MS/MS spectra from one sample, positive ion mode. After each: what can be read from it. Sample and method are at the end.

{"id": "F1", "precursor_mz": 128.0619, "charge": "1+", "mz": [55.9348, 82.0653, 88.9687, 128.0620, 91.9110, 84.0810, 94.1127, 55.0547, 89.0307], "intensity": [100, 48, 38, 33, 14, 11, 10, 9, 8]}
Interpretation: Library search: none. No formula scored well. Observed at 2.5 min.

{"id": "F2", "precursor_mz": 319.2018, "charge": "1+", "mz": [319.2028, 84.0810, 148.1114, 86.0966, 193.8661], "intensity": [100, 23, 22, 9, 6], "assignment": ["C18H27N2O3+ (precursor)", "C5H10N+", "C10H14N+", "C5H12N+", ""]}
Interpretation: Best ion formula, uncertain: C18H27N2O3+. Confidence 0.70. Observed at 2.3 min.
Candidates for C18H26N2O3 [M+H]+, with the chance of each: 0.11 COCC(=O)NC(C(=O)N1CCc2ccccc2CC1)C(C)C; 0.89 not listed

{"id": "F3", "precursor_mz": 335.2074, "charge": "1+", "mz": [335.2076, 289.2022, 274.1908, 205.1056, 318.1902, 120.8980, 147.0436, 209.2215, 75.9794], "intensity": [100, 87, 23, 8, 7, 7, 6, 5, 4], "assignment": ["C17H27N4O3+ (precursor)", "C16H25N4O+", "C16H24N3O+", "", "", "", "C9H7O2+", "", ""]}
Interpretation: Best ion formula, uncertain: C17H27N4O3+. Confidence 0.50. Observed at 2.3 min.

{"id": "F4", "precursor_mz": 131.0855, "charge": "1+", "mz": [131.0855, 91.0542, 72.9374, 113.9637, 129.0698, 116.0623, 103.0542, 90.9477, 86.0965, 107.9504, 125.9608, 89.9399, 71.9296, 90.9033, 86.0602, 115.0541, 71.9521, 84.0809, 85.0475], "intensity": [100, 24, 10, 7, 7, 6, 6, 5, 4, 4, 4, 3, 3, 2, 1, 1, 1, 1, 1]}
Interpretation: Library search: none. No formula scored well. Neutral losses: C2H4 to 103.0542. Small ions: 129.0698 C10H9+, 103.0542 C8H7+, 91.0542 C7H7+. Possible markers: 91.0542 (benzyl or tropylium). Observed at 2.5 min.

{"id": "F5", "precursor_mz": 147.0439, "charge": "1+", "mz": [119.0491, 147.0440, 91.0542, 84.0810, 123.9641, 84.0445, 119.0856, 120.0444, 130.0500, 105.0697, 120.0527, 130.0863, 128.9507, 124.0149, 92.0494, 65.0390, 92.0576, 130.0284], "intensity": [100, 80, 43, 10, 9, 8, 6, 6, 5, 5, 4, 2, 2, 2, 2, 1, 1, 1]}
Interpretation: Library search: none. No formula scored well. Neutral losses: CO to 119.0491. Small ions: 91.0542 C7H7+, 84.0810 C5H10N+, 84.0445 C4H6NO+. Possible markers: 91.0542 (benzyl or tropylium). Observed at 2.6 min.

{"id": "F6", "precursor_mz": 370.2340, "charge": "1+", "mz": [370.2341, 110.0714, 324.2285, 156.0770, 120.9540, 84.0807, 59.0337, 51.9591], "intensity": [100, 55, 22, 17, 4, 4, 4, 3], "assignment": ["C18H32N3O5+ (precursor)", "C5H8N3+", "C17H30N3O3+", "C6H10N3O2+", "", "C5H10N+", "", ""]}
Interpretation: Best ion formula, uncertain: C18H32N3O5+. Likely class: Carboxylic acids and derivatives. Confidence 0.84. Observed at 2.6 min.

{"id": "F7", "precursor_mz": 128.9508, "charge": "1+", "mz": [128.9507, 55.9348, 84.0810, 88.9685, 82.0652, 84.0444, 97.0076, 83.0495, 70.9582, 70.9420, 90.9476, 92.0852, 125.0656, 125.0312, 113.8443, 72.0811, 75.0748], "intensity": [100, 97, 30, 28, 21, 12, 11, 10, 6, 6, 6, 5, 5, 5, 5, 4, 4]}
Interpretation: Reads as inorganic or metal-containing ion. Confidence 0.80. Observed at 2.3 min.

{"id": "F8", "precursor_mz": 325.1395, "charge": "1+", "mz": [191.0815, 307.1274, 86.0964, 81.0336, 99.0443, 69.0337, 233.0961], "intensity": [100, 30, 18, 8, 7, 5, 4], "assignment": ["C10H11N2O2+ (piece *n1c(=O)c(=O)[nH]c2cc(C)c(C)cc21)", "", "C5H12N+", "C5H5O+", "C5H7O2+", "C4H5O+", ""]}
Interpretation: Likely Quinoxalinedione + 2Methyl +, Cc1cc2[nH]c(=O)c(=O)n(CC(O)C(O)C(O)CO)c2cc1C (C15H20N2O6, [M+H]+). Confidence 0.83. Observed at 2.5 min.
Candidates for C15H20N2O6 [M+H]+, with the chance of each: 0.83 Quinoxalinedione + 2Methyl +, Cc1cc2[nH]c(=O)c(=O)n(CC(O)C(O)C(O)CO)c2cc1C; 0.17 not listed

{"id": "F9", "precursor_mz": 475.1250, "charge": "1+", "mz": [475.1255, 304.0722, 194.0422, 201.0631, 315.0619, 184.0039, 297.0508, 338.0961, 212.0529, 281.0727, 237.0845, 433.9820, 72.0808, 351.0849, 323.0928, 237.0622, 210.8578, 152.0314, 270.0847, 211.0148, 121.0282], "intensity": [100, 66, 20, 15, 13, 12, 11, 10, 8, 3, 3, 2, 2, 2, 2, 2, 2, 2, 2, 2, 2], "assignment": ["C19H24N4NaO7S+ (precursor)", "", "C7H9NNaO4+", "C9H10N2NaO2+", "", "", "", "", "", "C14H14N2NaOS+", "", "", "", "", "", "", "", "", "", "", ""]}
Interpretation: Best ion formula, uncertain: C19H24N4NaO7S+. Another ion of the same compound would help confirm this. Confidence 0.72. Observed at 2.6 min.

{"id": "F10", "precursor_mz": 365.1501, "charge": "1+", "mz": [265.0857, 119.0490, 120.0568, 146.0356, 365.1476, 91.0542, 291.0633, 145.0276, 266.0875, 85.0883, 84.0808, 70.0654, 50.9727], "intensity": [100, 49, 44, 16, 15, 10, 7, 6, 4, 4, 4, 4, 3], "assignment": ["", "C8H7O+", "C8H8O+•", "C9H6O2+•", "C16H26N2NaO4S+ (precursor)", "C7H7+", "", "C9H5O2+", "", "", "", "", ""]}
Interpretation: Best ion formula, uncertain: C16H26N2NaO4S+. Another ion of the same compound would help confirm this. Confidence 0.59. Observed at 2.6 min.

{"id": "F11", "precursor_mz": 519.1145, "charge": "1+", "mz": [475.1256, 304.0722, 194.0424, 201.0634, 315.0618, 338.0959, 184.0041, 297.0515, 212.0534, 476.1300, 263.0643, 211.0146, 247.0520, 152.0321, 305.0751, 281.0739, 167.0429, 210.0196, 229.0400, 258.0851, 387.1108, 237.0841, 278.0739, 270.0850, 211.0696, 253.0592, 186.1042, 340.1276], "intensity": [100, 86, 27, 21, 19, 14, 13, 11, 9, 7, 6, 4, 4, 4, 4, 4, 4, 3, 3, 2, 2, 2, 2, 2, 2, 2, 2, 1], "assignment": ["C19H24N4NaO7S+", "", "C7H9NNaO4+", "C9H10N2NaO2+", "", "", "C5H7NNaO3S+", "", "", "", "", "", "", "", "", "", "", "", "", "", "", "", "", "", "", "", "", ""]}
Interpretation: Likely formula C20H24N4O9S ([M+Na]+, ion C20H24N4NaO9S+). Likely class: Carboxylic acids and derivatives. Another ion of the same compound would help confirm this. Confidence 0.75. Observed at 2.7 min.

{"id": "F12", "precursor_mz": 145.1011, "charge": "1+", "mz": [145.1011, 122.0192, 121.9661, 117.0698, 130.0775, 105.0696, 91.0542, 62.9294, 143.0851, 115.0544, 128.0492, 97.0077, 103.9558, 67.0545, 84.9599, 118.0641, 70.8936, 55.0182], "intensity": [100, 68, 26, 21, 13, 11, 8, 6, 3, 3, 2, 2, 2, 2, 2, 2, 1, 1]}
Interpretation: Composition C11H13+; not identified further. This scan alone may not settle the call. Observed at 2.6 min.

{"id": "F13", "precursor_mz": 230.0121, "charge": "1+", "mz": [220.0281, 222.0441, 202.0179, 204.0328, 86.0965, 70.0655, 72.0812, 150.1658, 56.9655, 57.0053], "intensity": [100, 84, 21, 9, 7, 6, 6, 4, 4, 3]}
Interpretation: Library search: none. No formula scored well. Neutral losses: CO to 202.0179. Observed at 2.4 min.

{"id": "F14", "precursor_mz": 393.1515, "charge": "1+", "mz": [216.0884, 300.1087, 393.1519, 240.0878, 204.0875, 90.9341, 118.9365, 244.2673, 120.0807, 142.1863, 247.0823, 70.0656, 72.9155, 53.9162], "intensity": [100, 76, 33, 26, 7, 5, 5, 5, 5, 5, 5, 5, 4, 4], "assignment": ["C10H10N5O+", "C14H14N5O3+", "C16H21N6O6+ (precursor)", "C12H10N5O+", "", "", "", "", "C8H10N+", "", "C11H11N4O3+", "C4H8N+", "", ""]}
Interpretation: Tentatively COC(=O)NC(C(=O)OC)C(O)Cc1c(C)nc2n(C)c3nc[nH]c3c(=O)n12 (C16H20N6O6, [M+H]+). Confidence 0.63. Observed at 2.5 min.
Candidates for C16H20N6O6 [M+H]+, with the chance of each: 0.63 COC(=O)NC(C(=O)OC)C(O)Cc1c(C)nc2n(C)c3nc[nH]c3c(=O)n12; 0.03 COC(=O)NC(CC(O)c1c(C)nc2n(C)c3nc[nH]c3c(=O)n12)C(=O)OC (in silico); 0.34 not listed

{"id": "F15", "precursor_mz": 298.2121, "charge": "1+", "mz": [298.2118, 110.0713, 156.0771, 252.2069, 218.1553, 95.0600, 84.0435, 161.1867, 219.7874, 97.1078], "intensity": [100, 68, 28, 24, 8, 7, 5, 4, 4, 4], "assignment": ["C15H28N3O3+ (precursor)", "C5H8N3+", "C6H10N3O2+", "C14H26N3O+", "", "C5H7N2+", "C4H6NO+", "", "", ""]}
Interpretation: Likely formula C15H27N3O3 ([M+H]+, ion C15H28N3O3+). Likely class: Carboxylic acids and derivatives. Confidence 0.74. Observed at 2.5 min.

{"id": "F16", "precursor_mz": 182.1290, "charge": "1+", "mz": [182.1288, 139.0742, 126.0662, 140.0818, 136.0757, 112.1115, 176.9773, 123.0436, 51.9744], "intensity": [100, 20, 13, 4, 3, 2, 2, 1, 1], "assignment": ["C9H16N3O+ (precursor)", "C6H9N3O+•", "C5H8N3O+", "C6H10N3O+", "C8H10NO+", "C7H14N+", "", "", ""]}
Interpretation: Best ion formula, uncertain: C9H16N3O+. Confidence 0.58. Observed at 2.6 min.

{"id": "F17", "precursor_mz": 211.1100, "charge": "1+", "mz": [211.1118, 183.1169, 196.0882, 193.1011, 168.0934, 155.0853, 181.0648, 178.0774, 69.0338, 167.0854, 141.0696, 195.0794, 143.0857, 183.0808, 95.0499, 133.1017, 169.1012, 103.0529, 55.0099], "intensity": [100, 28, 27, 21, 19, 13, 7, 5, 2, 2, 2, 2, 1, 1, 1, 1, 1, 1, 1], "assignment": ["C15H15O+ (precursor)", "C14H15+", "C14H12O+•", "C15H13+", "C13H12+•", "C12H11+", "C13H9O+", "C14H10+•", "C4H5O+", "C13H11+", "C11H9+", "", "C11H11+", "C13H11O+", "C6H7O+", "", "C13H13+", "", ""]}
Interpretation: Likely formula C15H14O ([M+H]+, ion C15H15O+). Confidence 0.79. Observed at 2.4 min.

{"id": "F18", "precursor_mz": 279.1705, "charge": "1+", "mz": [177.0547, 279.1704, 145.0283, 178.0584, 86.0965, 224.9955, 84.0814], "intensity": [100, 20, 17, 4, 2, 1, 1], "assignment": ["C10H9O3+", "C15H23N2O3+ (precursor)", "C9H5O2+", "", "", "", ""]}
Interpretation: Tentatively Feruloylcadaverine, COc1cc(C=CC(=O)NCCCCCN)ccc1O (C15H22N2O3, [M+H]+). Likely class: Cinnamic acids and derivatives. Confidence 0.68. Observed at 2.3 min.
Candidates for C15H22N2O3 [M+H]+, with the chance of each: 0.68 Feruloylcadaverine, COc1cc(C=CC(=O)NCCCCCN)ccc1O; 0.32 not listed

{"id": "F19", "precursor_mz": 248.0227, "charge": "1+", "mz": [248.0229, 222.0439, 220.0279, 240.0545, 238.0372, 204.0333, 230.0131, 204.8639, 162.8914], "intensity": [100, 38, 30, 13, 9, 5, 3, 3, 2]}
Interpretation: Probably not a sample metabolite as such: calcium adduct ion, CaC10H10NO4+. Confidence 0.82. Observed at 2.4 min.

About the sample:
Sample origin: Mus musculus
MS platform: Q Exactive
Treatment: vehicle (borate-buffered saline)
Social defeat: SD
Method: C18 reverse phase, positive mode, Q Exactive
Strain: C57BL/6N
Setting: normal light:dark cycle
Latitude and longitude as deposited: 40.10 N, 107.25 W
Material: feces
Time: day 48
Title: ONR Primary - Stool
